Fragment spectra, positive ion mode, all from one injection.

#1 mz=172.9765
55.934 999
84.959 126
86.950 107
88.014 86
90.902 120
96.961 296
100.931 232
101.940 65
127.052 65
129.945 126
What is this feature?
Reads as inorganic or metal-containing ion. (p = 0.80). Observed at 5.8 min.

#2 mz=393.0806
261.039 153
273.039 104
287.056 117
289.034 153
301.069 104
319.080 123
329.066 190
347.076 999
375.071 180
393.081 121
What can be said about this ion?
Likely formula C18H16O10 ([M+H]+, ion C18H17O10+). (p = 0.80). Observed at 6.0 min.
Peak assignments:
  393.081 C18H17O10+ (precursor)
  375.071 C18H15O9+ loss of H2O
  347.076 C17H15O8+ loss of CH2O2
  329.066 C17H13O7+ loss of CH2O2 + H2O
  319.080 C16H15O7+ loss of C2H2O3
  301.069 C16H13O6+ loss of C2H4O4
  289.034 C14H9O7+
  273.039 C14H9O6+
  261.039 C13H9O6+

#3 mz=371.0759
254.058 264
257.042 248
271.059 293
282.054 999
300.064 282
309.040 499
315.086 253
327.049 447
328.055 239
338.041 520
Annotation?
The ion is C19H15O8+. (p = 0.91). Observed at 5.8 min.
Peak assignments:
  338.041 C18H10O7+•
  327.049 C17H11O7+ loss of C2H4O
  315.086 C17H15O6+ loss of C2O2
  309.040 C17H9O6+ loss of C2H6O2
  271.059 C15H11O5+

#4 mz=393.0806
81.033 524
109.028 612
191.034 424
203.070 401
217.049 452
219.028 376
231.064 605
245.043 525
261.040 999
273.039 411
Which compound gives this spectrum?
Likely formula C18H16O10 ([M+H]+, ion C18H17O10+). (p = 0.76). Observed at 6.0 min.
Peak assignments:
  273.039 C14H9O6+
  245.043 C13H9O5+
  231.064 C13H11O4+
  219.028 C11H7O5+
  217.049 C12H9O4+
  203.070 C12H11O3+
  191.034 C10H7O4+
  109.028 C6H5O2+
  81.033 C5H5O+

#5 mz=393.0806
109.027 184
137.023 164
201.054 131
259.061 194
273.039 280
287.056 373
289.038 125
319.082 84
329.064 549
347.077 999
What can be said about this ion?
Likely formula C18H16O10 ([M+H]+, ion C18H17O10+). (p = 0.78). Observed at 6.1 min.
Peak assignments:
  347.077 C17H15O8+ loss of CH2O2
  329.064 C17H13O7+ loss of CH2O2 + H2O
  319.082 C16H15O7+ loss of C2H2O3
  273.039 C14H9O6+
  201.054 C12H9O3+
  137.023 C7H5O3+
  109.027 C6H5O2+

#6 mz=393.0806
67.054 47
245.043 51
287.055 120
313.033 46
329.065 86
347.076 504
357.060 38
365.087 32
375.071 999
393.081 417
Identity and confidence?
Likely formula C18H16O10 ([M+H]+, ion C18H17O10+). A better scan would help confirm this. (p = 0.76). Observed at 6.1 min.
Peak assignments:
  393.081 C18H17O10+ (precursor)
  375.071 C18H15O9+ loss of H2O
  347.076 C17H15O8+ loss of CH2O2
  329.065 C17H13O7+ loss of CH2O2 + H2O
  313.033 C16H9O7+ loss of C2H8O3
  287.055 C15H11O6+
  245.043 C13H9O5+
  67.054 C5H7+

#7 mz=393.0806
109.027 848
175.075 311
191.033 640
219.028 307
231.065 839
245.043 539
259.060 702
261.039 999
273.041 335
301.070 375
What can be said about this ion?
Precursor loses C5H8O4 to 261.039. No confident formula. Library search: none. Observed at 6.0 min.

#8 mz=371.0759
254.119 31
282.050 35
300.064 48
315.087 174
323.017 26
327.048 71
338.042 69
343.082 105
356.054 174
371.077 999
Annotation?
The ion is C19H15O8+. A better scan would help confirm this. Observed at 5.8 min.

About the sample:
Organism: Aspergillus section Flavi
MS platform: Agilent Quadrupole Time-of-Flight LC/MS
Preparation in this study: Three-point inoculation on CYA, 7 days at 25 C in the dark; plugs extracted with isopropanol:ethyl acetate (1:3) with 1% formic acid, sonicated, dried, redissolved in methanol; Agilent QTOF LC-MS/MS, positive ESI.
Time: 7 days
Material: agar culture plugs
Medium: Czapek yeast agar (CYA)
Extract: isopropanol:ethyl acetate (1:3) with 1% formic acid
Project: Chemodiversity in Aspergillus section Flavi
